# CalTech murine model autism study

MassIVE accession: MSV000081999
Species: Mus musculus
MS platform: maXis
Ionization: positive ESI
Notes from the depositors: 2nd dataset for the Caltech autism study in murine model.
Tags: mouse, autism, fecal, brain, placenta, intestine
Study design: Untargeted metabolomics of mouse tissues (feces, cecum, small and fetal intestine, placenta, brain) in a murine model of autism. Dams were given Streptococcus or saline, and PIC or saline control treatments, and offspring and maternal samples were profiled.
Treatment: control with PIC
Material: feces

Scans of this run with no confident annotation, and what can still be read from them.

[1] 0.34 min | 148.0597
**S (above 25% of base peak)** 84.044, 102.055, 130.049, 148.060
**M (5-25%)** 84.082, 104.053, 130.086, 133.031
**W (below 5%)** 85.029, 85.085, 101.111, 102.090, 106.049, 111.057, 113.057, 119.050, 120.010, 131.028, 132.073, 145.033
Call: [M+H]+ of C5H9NO4; best candidate, uncertain: glutamic acid, NC(CCC(=O)O)C(=O)O. A better scan would help confirm this. (p = 0.63).
Ranked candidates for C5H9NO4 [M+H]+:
- glutamic acid, NC(CCC(=O)O)C(=O)O: 63%
- not listed: 37%
Assigned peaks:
- 84.044 C4H6NO+ (loss of CH2O2 + H2O)
- 102.055 C4H8NO2+ (loss of CH2O2)
- 130.049 C5H8NO3+ (loss of H2O)
- 148.060 precursor

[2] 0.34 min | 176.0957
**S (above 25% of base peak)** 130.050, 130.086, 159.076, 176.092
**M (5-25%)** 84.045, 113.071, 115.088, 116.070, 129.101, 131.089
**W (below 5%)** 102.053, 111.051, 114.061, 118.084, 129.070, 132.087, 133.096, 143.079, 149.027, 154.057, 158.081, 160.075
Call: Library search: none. No formula scored well.

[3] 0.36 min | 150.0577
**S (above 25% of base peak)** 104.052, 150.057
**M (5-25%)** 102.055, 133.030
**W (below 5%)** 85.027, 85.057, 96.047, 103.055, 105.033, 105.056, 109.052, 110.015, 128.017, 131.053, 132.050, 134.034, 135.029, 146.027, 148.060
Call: Likely Methionine, CSCCC(N)C(=O)O (C5H11NO2S, [M+H]+). A better scan would help confirm this. (p = 0.85).
Ranked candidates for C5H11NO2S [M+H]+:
- Methionine, CSCCC(N)C(=O)O: 85%
- not listed: 15%
Assigned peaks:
- 104.052 C4H10NS+ (loss of CH2O2)
- 133.030 C5H9O2S+ (loss of NH3)
- 150.057 precursor

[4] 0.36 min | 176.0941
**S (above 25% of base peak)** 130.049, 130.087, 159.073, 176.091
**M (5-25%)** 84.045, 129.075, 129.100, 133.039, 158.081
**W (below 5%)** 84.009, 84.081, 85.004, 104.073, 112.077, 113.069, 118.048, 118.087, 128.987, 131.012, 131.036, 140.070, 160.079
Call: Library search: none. No formula scored well. By mass alone: 84.081 C5H10N+.

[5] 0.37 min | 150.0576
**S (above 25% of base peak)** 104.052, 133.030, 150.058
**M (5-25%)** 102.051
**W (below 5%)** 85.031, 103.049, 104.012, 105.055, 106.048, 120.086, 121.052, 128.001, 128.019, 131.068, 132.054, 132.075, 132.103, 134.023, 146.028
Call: Likely Methionine, CSCCC(N)C(=O)O (C5H11NO2S, [M+H]+). Class: Carboxylic acids and derivatives. A better scan would help confirm this. (p = 0.85).
Ranked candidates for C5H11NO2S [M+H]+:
- Methionine, CSCCC(N)C(=O)O: 85%
- not listed: 15%
Assigned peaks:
- 104.052 C4H10NS+ (loss of CH2O2)
- 133.030 C5H9O2S+ (loss of NH3)
- 150.058 precursor

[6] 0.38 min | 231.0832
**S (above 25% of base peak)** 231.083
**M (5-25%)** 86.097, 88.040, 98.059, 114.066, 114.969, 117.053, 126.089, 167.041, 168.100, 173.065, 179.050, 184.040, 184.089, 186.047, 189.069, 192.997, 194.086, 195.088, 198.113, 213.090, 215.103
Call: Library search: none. No formula scored well. By mass alone: 114.066 C4H8N3O+.

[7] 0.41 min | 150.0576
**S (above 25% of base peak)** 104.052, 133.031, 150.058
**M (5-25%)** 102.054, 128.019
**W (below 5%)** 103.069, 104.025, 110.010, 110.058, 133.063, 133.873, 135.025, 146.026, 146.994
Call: Likely Methionine, CSCCC(N)C(=O)O (C5H11NO2S, [M+H]+). (p = 0.90).
Ranked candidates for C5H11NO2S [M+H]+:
- Methionine, CSCCC(N)C(=O)O: 90%
- not listed: 10%
Assigned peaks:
- 102.054 C4H8NO2+ (loss of CH4S)
- 104.052 C4H10NS+ (loss of CH2O2)
- 133.031 C5H9O2S+ (loss of NH3)
- 150.058 precursor

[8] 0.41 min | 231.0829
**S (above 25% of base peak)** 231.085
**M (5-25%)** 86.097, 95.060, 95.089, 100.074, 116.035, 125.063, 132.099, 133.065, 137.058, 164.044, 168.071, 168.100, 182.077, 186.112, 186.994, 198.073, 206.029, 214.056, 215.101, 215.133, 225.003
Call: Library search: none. No formula scored well. Mass differences fit NH3 to 214.056.

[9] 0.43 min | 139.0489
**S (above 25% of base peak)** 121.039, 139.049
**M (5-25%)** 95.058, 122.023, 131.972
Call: C6H7N2O2+; most likely C6H6N2O2 as [M+H]+. No structure assigned. A better scan would help confirm this. (p = 0.78).
Ranked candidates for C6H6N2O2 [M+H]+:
- Urocanic acid, O=C(O)C=Cc1cnc[nH]1: 39%
- 6-aminonicotinic acid, Nc1ccc(C(=O)O)cn1: 11%
- 4-aminonicotinic acid, Nc1ccncc1C(=O)O: 4%
- not listed: 46%
Assigned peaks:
- 121.039 C6H5N2O+ (loss of H2O)
- 122.023 C6H4NO2+ (loss of NH3)
- 139.049 precursor

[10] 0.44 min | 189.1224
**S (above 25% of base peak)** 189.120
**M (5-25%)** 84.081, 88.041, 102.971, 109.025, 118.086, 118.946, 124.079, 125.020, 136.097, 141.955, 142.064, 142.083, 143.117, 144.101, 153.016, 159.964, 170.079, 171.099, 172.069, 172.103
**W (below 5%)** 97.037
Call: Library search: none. No formula scored well. Mass differences fit CH3NO to 144.101, CH2O2 to 143.117. By mass alone: 143.117 C7H15N2O+, 118.086 C5H12NO2+, 84.081 C5H10N+. Often a marker: 84.081 (lysine or pipecolate immonium); isomers are possible.

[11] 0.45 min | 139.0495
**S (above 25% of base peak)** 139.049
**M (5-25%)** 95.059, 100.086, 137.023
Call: C6H7N2O2+; most likely C6H6N2O2 as [M+H]+. No structure assigned.

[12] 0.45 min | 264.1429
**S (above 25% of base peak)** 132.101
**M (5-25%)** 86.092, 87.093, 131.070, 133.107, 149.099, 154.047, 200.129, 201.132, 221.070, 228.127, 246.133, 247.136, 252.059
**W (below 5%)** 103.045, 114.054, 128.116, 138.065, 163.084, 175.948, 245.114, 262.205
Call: Ion formula C11H22NO6+; adduct and structure open. A better scan would help confirm this. (p = 0.94).
Assigned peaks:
- 114.054 C5H8NO2+ (loss of C6H14O4)
- 131.070 C6H11O3+ (loss of C5H11NO3)
- 132.101 C6H14NO2+ (loss of C5H8O4)
- 246.133 C11H20NO5+ (loss of H2O)

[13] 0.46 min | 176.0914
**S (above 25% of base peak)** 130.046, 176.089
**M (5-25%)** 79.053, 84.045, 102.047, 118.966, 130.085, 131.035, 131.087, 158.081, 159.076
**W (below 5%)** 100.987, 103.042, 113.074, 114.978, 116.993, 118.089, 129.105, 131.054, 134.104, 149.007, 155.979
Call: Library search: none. No formula scored well. Mass differences fit H2O to 158.081, CH2O2 to 130.085. By mass alone: 158.081 C7H12NO3+, 84.045 C4H6NO+. Often a marker: 84.045 (glutamate or glutamine fragment); isomers are possible.

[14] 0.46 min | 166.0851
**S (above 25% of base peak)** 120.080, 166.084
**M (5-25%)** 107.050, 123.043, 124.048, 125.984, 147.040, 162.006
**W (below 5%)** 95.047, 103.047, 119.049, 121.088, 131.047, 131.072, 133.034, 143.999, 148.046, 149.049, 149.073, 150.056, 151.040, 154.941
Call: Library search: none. Ranked ion formulas (unconfirmed): C9H12NO2+ (score 0.68, explains 38%). If right, neutral C9H11NO2, [M+H]+. Assuming C9H12NO2+: peaks explained: 123.043 C7H7O2+, 120.080 C8H10N+, 119.049 C8H7O+. Mass differences fit CH2O2 to 120.080.

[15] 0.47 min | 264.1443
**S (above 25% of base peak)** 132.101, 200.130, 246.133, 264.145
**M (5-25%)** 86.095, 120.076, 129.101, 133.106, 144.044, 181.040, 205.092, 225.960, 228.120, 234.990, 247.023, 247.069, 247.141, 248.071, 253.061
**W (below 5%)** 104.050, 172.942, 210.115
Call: Ion formula probably C11H22NO6+. A better scan would help confirm this. (p = 0.84).
Assigned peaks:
- 132.101 C6H14NO2+ (loss of C5H8O4)
- 144.044 C9H6NO+ (loss of C2H16O5)
- 246.133 C11H20NO5+ (loss of H2O)
- 264.145 precursor

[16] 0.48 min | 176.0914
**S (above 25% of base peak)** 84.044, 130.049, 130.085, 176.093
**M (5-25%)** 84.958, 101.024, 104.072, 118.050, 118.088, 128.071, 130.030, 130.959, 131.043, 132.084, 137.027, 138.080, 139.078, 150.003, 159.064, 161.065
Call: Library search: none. No formula scored well. Mass differences fit NH3 to 159.064, CH2O2 to 130.085, C2H6O to 130.049. By mass alone: 130.049 C5H8NO3+, 128.071 C6H10NO2+, 118.050 C4H8NO3+, 84.044 C4H6NO+. Often a marker: 84.044 (glutamate or glutamine fragment); isomers are possible.

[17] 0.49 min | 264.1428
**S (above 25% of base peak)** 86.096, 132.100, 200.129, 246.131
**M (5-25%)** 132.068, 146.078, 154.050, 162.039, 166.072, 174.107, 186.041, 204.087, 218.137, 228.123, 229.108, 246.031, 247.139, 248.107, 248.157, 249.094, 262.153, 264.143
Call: Ion formula C11H22NO6+; adduct and structure open. A better scan would help confirm this.

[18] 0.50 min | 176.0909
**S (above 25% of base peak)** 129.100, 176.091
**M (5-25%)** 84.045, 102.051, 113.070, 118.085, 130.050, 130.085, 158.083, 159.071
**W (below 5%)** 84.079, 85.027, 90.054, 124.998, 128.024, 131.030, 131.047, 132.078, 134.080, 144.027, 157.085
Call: Ion formula C7H14NO4+; adduct and structure open. A better scan would help confirm this.

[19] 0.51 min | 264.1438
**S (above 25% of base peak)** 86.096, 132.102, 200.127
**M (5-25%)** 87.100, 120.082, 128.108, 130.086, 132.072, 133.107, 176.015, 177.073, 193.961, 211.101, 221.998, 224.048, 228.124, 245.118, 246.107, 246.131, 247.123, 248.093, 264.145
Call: Ion formula C11H22NO6+; adduct and structure open. A better scan would help confirm this. (p = 0.93).
Assigned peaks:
- 86.096 C5H12N+ (loss of C6H10O6)
- 130.086 C6H12NO2+ (loss of C5H10O4)
- 132.102 C6H14NO2+ (loss of C5H8O4)
- 200.127 C10H18NO3+ (loss of CH2O2 + H2O)
- 246.131 C11H20NO5+ (loss of H2O)
- 264.145 precursor

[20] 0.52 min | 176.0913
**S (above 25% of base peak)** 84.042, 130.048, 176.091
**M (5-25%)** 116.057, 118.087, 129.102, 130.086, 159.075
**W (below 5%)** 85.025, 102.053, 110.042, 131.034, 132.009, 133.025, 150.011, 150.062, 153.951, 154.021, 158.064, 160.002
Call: Ion formula C7H14NO4+; adduct and structure open. A better scan would help confirm this.

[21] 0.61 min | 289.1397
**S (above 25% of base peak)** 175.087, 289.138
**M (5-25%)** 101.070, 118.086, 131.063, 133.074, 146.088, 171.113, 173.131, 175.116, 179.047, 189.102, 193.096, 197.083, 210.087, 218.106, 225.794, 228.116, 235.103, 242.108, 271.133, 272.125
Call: Ion formula probably C12H21N2O6+. A better scan would help confirm this.

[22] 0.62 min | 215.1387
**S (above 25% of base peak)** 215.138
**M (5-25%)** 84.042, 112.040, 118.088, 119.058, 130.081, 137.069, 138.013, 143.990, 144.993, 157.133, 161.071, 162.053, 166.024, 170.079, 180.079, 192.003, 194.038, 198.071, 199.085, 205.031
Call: Ion formula probably C10H19N2O3+. A better scan would help confirm this.
